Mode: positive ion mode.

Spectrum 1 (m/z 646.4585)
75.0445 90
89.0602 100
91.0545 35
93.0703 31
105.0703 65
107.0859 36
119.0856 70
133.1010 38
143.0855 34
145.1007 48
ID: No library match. No formula scored well. Fragments with one fitting formula: 143.0855 C11H11+, 133.1010 C10H13+, 119.0856 C9H11+, 107.0859 C8H11+, 105.0703 C8H9+, 93.0703 C7H9+, 91.0545 C7H7+, 89.0602 C4H9O2+, 75.0445 C3H7O2+. CE 27.5.

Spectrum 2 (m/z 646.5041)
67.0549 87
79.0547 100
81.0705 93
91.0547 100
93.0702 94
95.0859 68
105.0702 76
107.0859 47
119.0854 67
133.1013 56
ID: Tentative composition C39H68NO6+. CE 27.5.
Annotated peaks: 133.1013 = C10H13+ | 119.0854 = C9H11+ | 107.0859 = C8H11+ | 105.0702 = C8H9+ | 95.0859 = C7H11+ | 93.0702 = C7H9+ | 91.0547 = C7H7+ | 81.0705 = C6H9+ | 79.0547 = C6H7+ | 67.0549 = C5H7+

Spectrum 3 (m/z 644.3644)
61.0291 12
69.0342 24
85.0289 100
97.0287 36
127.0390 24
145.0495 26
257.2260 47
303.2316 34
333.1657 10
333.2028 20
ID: Tentative composition C32H54NO12+. (p = 0.64). CE 27.5.
Annotated peaks: 303.2316 = C20H31O2+ | 257.2260 = C19H29+ | 145.0495 = C6H9O4+ | 127.0390 = C6H7O3+ | 97.0287 = C5H5O2+ | 85.0289 = C4H5O2+ | 69.0342 = C4H5O+ | 61.0291 = C2H5O2+

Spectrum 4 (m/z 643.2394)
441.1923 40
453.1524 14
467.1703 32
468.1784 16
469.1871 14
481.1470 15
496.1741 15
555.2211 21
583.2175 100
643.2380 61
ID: Tentative composition C34H35N4O9+. (p = 0.81). CE 27.5.
Annotated peaks: 643.2380 = C34H35N4O9+ (precursor) | 583.2175 = C32H31N4O7+ loss of C2H4O2 | 481.1470 = C24H23N3O8+• | 453.1524 = C23H23N3O7+•

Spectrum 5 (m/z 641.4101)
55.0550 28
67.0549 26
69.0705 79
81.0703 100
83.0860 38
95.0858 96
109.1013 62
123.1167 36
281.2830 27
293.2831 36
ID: Tentative composition C31H61O13+. (p = 0.81). CE 27.5.
Annotated peaks: 123.1167 = C9H15+ | 109.1013 = C8H13+ | 95.0858 = C7H11+ | 83.0860 = C6H11+ | 81.0703 = C6H9+ | 69.0705 = C5H9+ | 67.0549 = C5H7+ | 55.0550 = C4H7+

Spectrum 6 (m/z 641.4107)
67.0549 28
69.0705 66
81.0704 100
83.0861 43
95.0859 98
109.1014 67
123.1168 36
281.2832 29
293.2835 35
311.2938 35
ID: Tentative composition C31H61O13+. (p = 0.81). CE 27.5.
Annotated peaks: 311.2938 = C20H39O2+ | 293.2835 = C20H37O+ | 281.2832 = C19H37O+ | 123.1168 = C9H15+ | 109.1014 = C8H13+ | 95.0859 = C7H11+ | 83.0861 = C6H11+ | 81.0704 = C6H9+ | 69.0705 = C5H9+ | 67.0549 = C5H7+

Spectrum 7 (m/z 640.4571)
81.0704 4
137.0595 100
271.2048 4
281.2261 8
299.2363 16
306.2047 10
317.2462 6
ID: Tentative composition C39H62NO6+. (p = 0.87). CE 27.5.
Annotated peaks: 299.2363 = C21H31O+ | 281.2261 = C21H29+ | 137.0595 = C8H9O2+ | 81.0704 = C6H9+

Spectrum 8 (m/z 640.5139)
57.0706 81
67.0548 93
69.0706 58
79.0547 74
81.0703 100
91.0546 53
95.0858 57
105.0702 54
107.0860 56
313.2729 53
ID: Tentative composition C37H70NO7+. This spectrum alone may not be enough to confirm it. (p = 0.60). CE 27.5.
Annotated peaks: 313.2729 = C19H37O3+ | 107.0860 = C8H11+ | 105.0702 = C8H9+ | 95.0858 = C7H11+ | 91.0546 = C7H7+ | 81.0703 = C6H9+ | 79.0547 = C6H7+ | 69.0706 = C5H9+ | 67.0548 = C5H7+ | 57.0706 = C4H9+

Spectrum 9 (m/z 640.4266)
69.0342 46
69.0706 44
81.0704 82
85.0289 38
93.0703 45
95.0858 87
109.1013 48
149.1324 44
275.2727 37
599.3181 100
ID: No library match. No formula scored well. Fragments with one fitting formula: 149.1324 C11H17+, 109.1013 C8H13+, 95.0858 C7H11+, 93.0703 C7H9+, 85.0289 C4H5O2+, 81.0704 C6H9+. CE 27.5.

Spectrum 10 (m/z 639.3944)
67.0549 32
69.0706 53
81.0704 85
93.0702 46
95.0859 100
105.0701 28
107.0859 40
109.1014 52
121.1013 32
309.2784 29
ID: Tentative composition C31H59O13+. (p = 0.63). CE 27.5.
Annotated peaks: 309.2784 = C20H37O2+ | 121.1013 = C9H13+ | 109.1014 = C8H13+ | 107.0859 = C8H11+ | 105.0701 = C8H9+ | 95.0859 = C7H11+ | 93.0702 = C7H9+ | 81.0704 = C6H9+ | 69.0706 = C5H9+ | 67.0549 = C5H7+

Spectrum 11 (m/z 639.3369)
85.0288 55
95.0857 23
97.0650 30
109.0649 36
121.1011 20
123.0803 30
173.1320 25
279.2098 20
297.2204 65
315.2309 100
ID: C33H51O12+; most likely C33H50O12 as [M+H]+. No structure assigned. (p = 0.95). CE 27.5.
Annotated peaks: 173.1320 = C13H17+ | 123.0803 = C8H11O+ | 121.1011 = C9H13+ | 109.0649 = C7H9O+ | 97.0650 = C6H9O+ | 95.0857 = C7H11+ | 85.0288 = C4H5O2+

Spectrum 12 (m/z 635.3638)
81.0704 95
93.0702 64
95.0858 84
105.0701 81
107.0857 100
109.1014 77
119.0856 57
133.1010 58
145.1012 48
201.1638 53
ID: Tentative composition C31H55O13+. (p = 0.78). CE 27.5.
Annotated peaks: 201.1638 = C15H21+ | 145.1012 = C11H13+ | 133.1010 = C10H13+ | 119.0856 = C9H11+ | 109.1014 = C8H13+ | 107.0857 = C8H11+ | 105.0701 = C8H9+ | 95.0858 = C7H11+ | 93.0702 = C7H9+ | 81.0704 = C6H9+

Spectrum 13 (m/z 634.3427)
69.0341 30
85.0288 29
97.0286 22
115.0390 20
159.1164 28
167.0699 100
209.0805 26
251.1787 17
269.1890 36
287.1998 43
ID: Tentative composition C30H52NO13+. (p = 0.83). CE 27.5.
Annotated peaks: 287.1998 = C19H27O2+ | 251.1787 = C19H23+ | 209.0805 = C11H13O4+ | 167.0699 = C9H11O3+ | 159.1164 = C12H15+ | 115.0390 = C5H7O3+ | 97.0286 = C5H5O2+ | 85.0288 = C4H5O2+ | 69.0341 = C4H5O+

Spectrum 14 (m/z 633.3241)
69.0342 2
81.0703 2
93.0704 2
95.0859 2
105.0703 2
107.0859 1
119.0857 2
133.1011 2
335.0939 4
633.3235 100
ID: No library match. No formula scored well. Fragments with one fitting formula: 133.1011 C10H13+, 119.0857 C9H11+, 107.0859 C8H11+, 105.0703 C8H9+, 95.0859 C7H11+, 93.0704 C7H9+, 81.0703 C6H9+. CE 27.5.

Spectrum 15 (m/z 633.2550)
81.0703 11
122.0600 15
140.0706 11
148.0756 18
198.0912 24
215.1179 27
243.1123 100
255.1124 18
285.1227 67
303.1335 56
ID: C33H37N4O9+; most likely C33H36N4O9 as [M+H]+. No structure assigned. Likely class: Tetrapyrroles and derivatives. (p = 0.89). CE 27.5.
Annotated peaks: 303.1335 = C16H19N2O4+ | 285.1227 = C16H17N2O3+ | 255.1124 = C15H15N2O2+ | 243.1123 = C14H15N2O2+ | 215.1179 = C13H15N2O+ | 198.0912 = C13H12NO+ | 148.0756 = C9H10NO+ | 140.0706 = C7H10NO2+ | 122.0600 = C7H8NO+ | 81.0703 = C6H9+

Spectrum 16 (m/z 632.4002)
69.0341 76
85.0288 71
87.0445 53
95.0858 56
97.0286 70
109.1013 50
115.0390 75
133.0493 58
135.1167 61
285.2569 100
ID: C32H58NO11+; most likely C32H54O11 as [M+NH4]+. No structure assigned. (p = 0.71). CE 27.5.
Annotated peaks: 285.2569 = C21H33+ | 135.1167 = C10H15+ | 133.0493 = C5H9O4+ | 115.0390 = C5H7O3+ | 109.1013 = C8H13+ | 97.0286 = C5H5O2+ | 95.0858 = C7H11+ | 87.0445 = C4H7O2+ | 85.0288 = C4H5O2+ | 69.0341 = C4H5O+

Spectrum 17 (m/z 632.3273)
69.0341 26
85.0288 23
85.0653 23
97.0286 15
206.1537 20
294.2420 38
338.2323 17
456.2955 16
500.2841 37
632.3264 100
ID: Tentative composition C30H50NO13+. (p = 0.56). CE 27.5.
Annotated peaks: 632.3264 = C30H50NO13+ (precursor) | 500.2841 = C25H42NO9+ | 456.2955 = C24H42NO7+ | 338.2323 = C19H32NO4+ | 294.2420 = C18H32NO2+ | 206.1537 = C13H20NO+ | 97.0286 = C5H5O2+ | 85.0653 = C5H9O+ | 85.0288 = C4H5O2+ | 69.0341 = C4H5O+

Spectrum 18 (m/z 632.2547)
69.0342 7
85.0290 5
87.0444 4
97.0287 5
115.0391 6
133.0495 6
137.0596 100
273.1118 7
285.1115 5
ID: C28H42NO15+; most likely C28H38O15 as [M+NH4]+. No structure assigned. (p = 0.83). CE 27.5.
Annotated peaks: 285.1115 = C17H17O4+ | 273.1118 = C16H17O4+ | 137.0596 = C8H9O2+ | 133.0495 = C5H9O4+ | 115.0391 = C5H7O3+ | 97.0287 = C5H5O2+ | 87.0444 = C4H7O2+ | 85.0290 = C4H5O2+ | 69.0342 = C4H5O+

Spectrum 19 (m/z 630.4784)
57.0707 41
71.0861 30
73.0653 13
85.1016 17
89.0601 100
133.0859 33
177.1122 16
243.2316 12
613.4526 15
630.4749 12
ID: [M+NH4]+ of C31H64O11; a weak lead is CCCCCCCCCCCOCCOCCOCCOCCOCCOCCOCCOCCOCCOCCO or something close to it. Likely class: Organooxygen compounds. (p = 0.59). CE 27.5.
Chance of each structure for C31H64O11 [M+NH4]+: 59% CCCCCCCCCCCOCCOCCOCCOCCOCCOCCOCCOCCOCCOCCO | 41% something else
Annotated peaks: 630.4749 = C31H68NO11+ (precursor) | 613.4526 = C31H65O11+ loss of NH3 | 243.2316 = C15H31O2+ | 177.1122 = C8H17O4+ | 133.0859 = C6H13O3+ | 89.0601 = C4H9O2+ | 85.1016 = C6H13+ | 73.0653 = C4H9O+ | 71.0861 = C5H11+ | 57.0707 = C4H9+

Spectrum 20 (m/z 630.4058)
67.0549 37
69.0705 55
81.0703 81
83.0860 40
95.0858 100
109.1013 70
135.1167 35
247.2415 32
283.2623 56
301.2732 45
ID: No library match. Candidate ion formulas, none certain: C29H60NO13+ (score 0.44, explains 75%). Fragments with one fitting formula: 135.1167 C10H15+, 109.1013 C8H13+, 95.0858 C7H11+, 83.0860 C6H11+, 81.0703 C6H9+. CE 27.5.

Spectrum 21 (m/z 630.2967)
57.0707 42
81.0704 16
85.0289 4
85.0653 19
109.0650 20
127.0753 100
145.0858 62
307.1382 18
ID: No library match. No formula scored well. Fragments with one fitting formula: 145.0858 C7H13O3+, 127.0753 C7H11O2+, 109.0650 C7H9O+, 85.0653 C5H9O+, 81.0704 C6H9+. CE 27.5.

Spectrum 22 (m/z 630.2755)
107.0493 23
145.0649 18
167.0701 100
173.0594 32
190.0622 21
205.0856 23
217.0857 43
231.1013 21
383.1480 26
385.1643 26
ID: [M+NH4]+ of C29H40O14; a weak lead is COc1cc(C(OC)C2COC(c3cc(OC)c(O)c(OC)c3)C2COC2OC(CO)C(O)C(O)C2O)cc(OC)c1O or something close to it. (p = 0.51). CE 27.5.
Chance of each structure for C29H40O14 [M+NH4]+: 41% COc1cc(C(OC)C2COC(c3cc(OC)c(O)c(OC)c3)C2COC2OC(CO)C(O)C(O)C2O)cc(OC)c1O | 4% COc1cc(C2OCC(C(OC)c3cc(OC)c(OC4OC(CO)C(O)C(O)C4O)c(OC)c3)C2CO)cc(OC)c1O (in silico) | 55% something else
Annotated peaks: 231.1013 = C14H15O3+ | 217.0857 = C13H13O3+ | 205.0856 = C12H13O3+ | 190.0622 = C11H10O3+• | 173.0594 = C11H9O2+ | 167.0701 = C9H11O3+ | 145.0649 = C10H9O+ | 107.0493 = C7H7O+

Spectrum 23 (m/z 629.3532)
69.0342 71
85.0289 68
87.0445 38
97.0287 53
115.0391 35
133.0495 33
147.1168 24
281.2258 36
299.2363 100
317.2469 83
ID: C32H53O12+; most likely C32H52O12 as [M+H]+. No structure assigned. (p = 0.88). CE 27.5.
Annotated peaks: 317.2469 = C21H33O2+ | 299.2363 = C21H31O+ | 281.2258 = C21H29+ | 147.1168 = C11H15+ | 133.0495 = C5H9O4+ | 115.0391 = C5H7O3+ | 97.0287 = C5H5O2+ | 87.0445 = C4H7O2+ | 85.0289 = C4H5O2+ | 69.0342 = C4H5O+

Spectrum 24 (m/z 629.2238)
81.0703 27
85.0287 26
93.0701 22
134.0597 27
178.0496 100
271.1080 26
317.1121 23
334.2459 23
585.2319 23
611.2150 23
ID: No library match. Candidate ion formulas, none certain: C30H39ClN2NaO9+ (score 0.14, explains 86%). Neutral losses: H2O to 611.2150. Fragments with one fitting formula: 134.0597 C8H8NO+, 93.0701 C7H9+, 85.0287 C4H5O2+, 81.0703 C6H9+. CE 27.5.

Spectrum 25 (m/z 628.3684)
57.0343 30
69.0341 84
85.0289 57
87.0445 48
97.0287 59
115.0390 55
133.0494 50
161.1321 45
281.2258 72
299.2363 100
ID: C32H54NO11+; most likely C32H50O11 as [M+NH4]+. No structure assigned. (p = 0.83). CE 27.5.
Chance of each structure for C32H50O11 [M+NH4]+: 21% CC(=O)C1CCC2C3CC=C4CC(OC5OC(COC6OCC(O)(CO)C6O)C(O)C(O)C5O)CCC4(C)C3CCC12C | 79% something else
Annotated peaks: 299.2363 = C21H31O+ | 281.2258 = C21H29+ | 161.1321 = C12H17+ | 133.0494 = C5H9O4+ | 115.0390 = C5H7O3+ | 97.0287 = C5H5O2+ | 87.0445 = C4H7O2+ | 85.0289 = C4H5O2+ | 69.0341 = C4H5O+ | 57.0343 = C3H5O+

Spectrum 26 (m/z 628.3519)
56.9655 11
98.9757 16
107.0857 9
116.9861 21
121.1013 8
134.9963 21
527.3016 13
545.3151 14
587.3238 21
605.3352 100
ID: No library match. No formula scored well. Fragments with one fitting formula: 121.1013 C9H13+, 107.0857 C8H11+. CE 27.5.

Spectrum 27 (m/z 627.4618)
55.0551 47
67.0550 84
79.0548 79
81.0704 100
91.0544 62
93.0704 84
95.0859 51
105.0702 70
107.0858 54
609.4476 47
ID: Tentative composition C39H63O6+. CE 27.5.
Annotated peaks: 107.0858 = C8H11+ | 105.0702 = C8H9+ | 95.0859 = C7H11+ | 93.0704 = C7H9+ | 91.0544 = C7H7+ | 81.0704 = C6H9+ | 79.0548 = C6H7+ | 67.0550 = C5H7+ | 55.0551 = C4H7+

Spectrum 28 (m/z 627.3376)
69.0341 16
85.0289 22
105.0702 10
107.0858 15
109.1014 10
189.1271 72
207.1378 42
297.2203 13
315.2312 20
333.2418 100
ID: Tentative composition C32H51O12+. (p = 0.83). CE 27.5.
Annotated peaks: 333.2418 = C21H33O3+ | 315.2312 = C21H31O2+ | 207.1378 = C13H19O2+ | 189.1271 = C13H17O+ | 109.1014 = C8H13+ | 107.0858 = C8H11+ | 105.0702 = C8H9+ | 85.0289 = C4H5O2+ | 69.0341 = C4H5O+

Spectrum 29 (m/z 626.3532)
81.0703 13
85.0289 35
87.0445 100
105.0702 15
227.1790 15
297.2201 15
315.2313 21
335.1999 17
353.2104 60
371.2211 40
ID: Tentative composition C32H52NO11+. (p = 0.57). CE 27.5.
Annotated peaks: 371.2211 = C23H31O4+ | 335.1999 = C23H27O2+ | 315.2313 = C21H31O2+ | 227.1790 = C17H23+ | 105.0702 = C8H9+ | 87.0445 = C4H7O2+ | 85.0289 = C4H5O2+ | 81.0703 = C6H9+

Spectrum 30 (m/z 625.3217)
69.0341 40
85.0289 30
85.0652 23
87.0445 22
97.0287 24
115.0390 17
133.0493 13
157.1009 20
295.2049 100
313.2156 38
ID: C32H49O12+; most likely C32H48O12 as [M+H]+. No structure assigned. (p = 0.90). CE 27.5.
Annotated peaks: 313.2156 = C21H29O2+ | 295.2049 = C21H27O+ | 157.1009 = C12H13+ | 133.0493 = C5H9O4+ | 115.0390 = C5H7O3+ | 97.0287 = C5H5O2+ | 87.0445 = C4H7O2+ | 85.0652 = C5H9O+ | 85.0289 = C4H5O2+ | 69.0341 = C4H5O+

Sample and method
Source given for the study: Crataegus pinnatifida
Instrument: Q Exactive
Title: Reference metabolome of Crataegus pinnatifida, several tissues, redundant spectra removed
